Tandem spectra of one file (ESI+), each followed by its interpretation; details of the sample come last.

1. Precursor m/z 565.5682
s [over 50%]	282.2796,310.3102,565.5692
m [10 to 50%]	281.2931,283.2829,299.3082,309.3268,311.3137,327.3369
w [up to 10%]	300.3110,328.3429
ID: [M+H]+ of C36H72N2O2; probably N-[2-(hexadecanoylamino)ethyl]octadecanamide, CCCCCCCCCCCCCCCCCC(=O)NCCNC(=O)CCCCCCCCCCCCCCC or a near isomer. Class: Fatty Acyls. RT 534 s.
Peak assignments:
565.5692 precursor
327.3369 C20H43N2O+
310.3102 C20H40NO+
309.3268 C20H41N2+
299.3082 C18H39N2O+
282.2796 C18H36NO+
281.2931 C18H37N2+
Chance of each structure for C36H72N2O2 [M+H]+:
73% N-[2-(hexadecanoylamino)ethyl]octadecanamide, CCCCCCCCCCCCCCCCCC(=O)NCCNC(=O)CCCCCCCCCCCCCCC
27% other

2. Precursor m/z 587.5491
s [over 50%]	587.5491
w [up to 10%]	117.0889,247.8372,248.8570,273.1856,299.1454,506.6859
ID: Ion formula probably C36H72N2NaO2+. Another ion of the same compound would help confirm this. RT 534 s.

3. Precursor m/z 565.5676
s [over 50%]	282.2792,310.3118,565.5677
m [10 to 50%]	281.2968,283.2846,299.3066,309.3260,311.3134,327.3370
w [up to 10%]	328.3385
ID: [M+H]+ of C36H72N2O2; probably N-[2-(hexadecanoylamino)ethyl]octadecanamide, CCCCCCCCCCCCCCCCCC(=O)NCCNC(=O)CCCCCCCCCCCCCCC or a near isomer. Class: Fatty Acyls. RT 534 s.
Peak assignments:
565.5677 precursor
327.3370 C20H43N2O+
310.3118 C20H40NO+
309.3260 C20H41N2+
299.3066 C18H39N2O+
282.2792 C18H36NO+
281.2968 C18H37N2+
Chance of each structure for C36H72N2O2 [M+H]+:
73% N-[2-(hexadecanoylamino)ethyl]octadecanamide, CCCCCCCCCCCCCCCCCC(=O)NCCNC(=O)CCCCCCCCCCCCCCC
27% other

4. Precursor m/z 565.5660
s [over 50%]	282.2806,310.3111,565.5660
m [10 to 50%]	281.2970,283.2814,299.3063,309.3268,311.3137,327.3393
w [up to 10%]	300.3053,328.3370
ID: [M+H]+ of C36H72N2O2; probably N-[2-(hexadecanoylamino)ethyl]octadecanamide, CCCCCCCCCCCCCCCCCC(=O)NCCNC(=O)CCCCCCCCCCCCCCC or a near isomer. Class: Fatty Acyls. RT 535 s.
Peak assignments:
565.5660 precursor
327.3393 C20H43N2O+
310.3111 C20H40NO+
309.3268 C20H41N2+
299.3063 C18H39N2O+
282.2806 C18H36NO+
281.2970 C18H37N2+
Chance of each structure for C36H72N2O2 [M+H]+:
73% N-[2-(hexadecanoylamino)ethyl]octadecanamide, CCCCCCCCCCCCCCCCCC(=O)NCCNC(=O)CCCCCCCCCCCCCCC
27% other

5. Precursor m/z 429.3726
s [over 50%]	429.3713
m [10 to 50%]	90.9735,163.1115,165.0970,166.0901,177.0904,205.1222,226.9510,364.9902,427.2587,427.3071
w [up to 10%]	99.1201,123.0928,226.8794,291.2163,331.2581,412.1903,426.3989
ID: Composition C29H49O2+; not identified further. A better scan would help confirm this. RT 537 s.

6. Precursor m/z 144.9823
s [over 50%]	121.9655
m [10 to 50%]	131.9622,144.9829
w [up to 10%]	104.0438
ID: Likely inorganic or metal-containing ion. RT 540 s.

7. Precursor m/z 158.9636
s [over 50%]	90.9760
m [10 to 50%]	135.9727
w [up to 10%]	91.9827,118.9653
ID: Likely inorganic or metal-containing ion. RT 540 s.

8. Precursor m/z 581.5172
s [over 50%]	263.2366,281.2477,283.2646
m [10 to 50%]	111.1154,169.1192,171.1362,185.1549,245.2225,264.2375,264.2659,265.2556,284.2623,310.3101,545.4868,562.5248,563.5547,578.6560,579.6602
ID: Composition C36H69O5+; not identified further. A better scan would help confirm this. RT 541 s.

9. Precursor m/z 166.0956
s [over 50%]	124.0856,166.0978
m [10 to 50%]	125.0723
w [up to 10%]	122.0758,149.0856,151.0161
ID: Losses from the precursor: C2H2O to 124.0856. RT 542 s.

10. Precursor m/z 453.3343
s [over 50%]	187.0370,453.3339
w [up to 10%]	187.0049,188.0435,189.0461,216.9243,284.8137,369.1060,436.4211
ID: Ion formula probably C30H45O3+. A better scan would help confirm this. RT 544 s.

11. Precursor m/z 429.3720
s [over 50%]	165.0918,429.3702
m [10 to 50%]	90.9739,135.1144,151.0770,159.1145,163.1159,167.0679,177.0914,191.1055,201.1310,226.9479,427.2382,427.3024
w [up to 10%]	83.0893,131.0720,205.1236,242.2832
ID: Ion formula probably C29H49O2+. RT 544 s.

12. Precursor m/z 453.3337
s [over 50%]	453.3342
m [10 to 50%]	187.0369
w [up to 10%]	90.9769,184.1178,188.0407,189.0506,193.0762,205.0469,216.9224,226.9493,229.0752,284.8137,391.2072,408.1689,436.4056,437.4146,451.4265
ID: Ion formula probably C30H45O3+. A better scan would help confirm this. RT 545 s.

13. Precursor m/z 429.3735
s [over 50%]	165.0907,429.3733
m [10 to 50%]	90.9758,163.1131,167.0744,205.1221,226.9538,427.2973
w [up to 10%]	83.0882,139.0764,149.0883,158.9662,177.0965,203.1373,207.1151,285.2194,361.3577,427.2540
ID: Composition C29H49O2+; not identified further. RT 545 s.

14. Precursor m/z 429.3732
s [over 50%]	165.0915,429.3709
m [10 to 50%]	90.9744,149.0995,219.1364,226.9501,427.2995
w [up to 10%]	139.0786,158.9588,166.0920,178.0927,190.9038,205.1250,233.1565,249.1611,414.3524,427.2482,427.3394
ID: Composition C29H49O2+; not identified further. RT 546 s.

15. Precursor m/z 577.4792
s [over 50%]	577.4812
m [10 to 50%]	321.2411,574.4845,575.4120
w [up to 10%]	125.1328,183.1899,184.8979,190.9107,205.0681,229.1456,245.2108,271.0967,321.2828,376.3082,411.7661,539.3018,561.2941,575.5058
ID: Ion formula probably C36H65O5+. A better scan would help confirm this. RT 546 s.

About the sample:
Species: Homo sapiens
Acquired on: impact
Method: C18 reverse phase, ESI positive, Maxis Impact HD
Extract: ethanol-water (9:1)
Clinical group: healthy
Time: day 24
Material: feces
Study: Malawi Legume Study
Keywords: Stool, metabolomics
MassIVE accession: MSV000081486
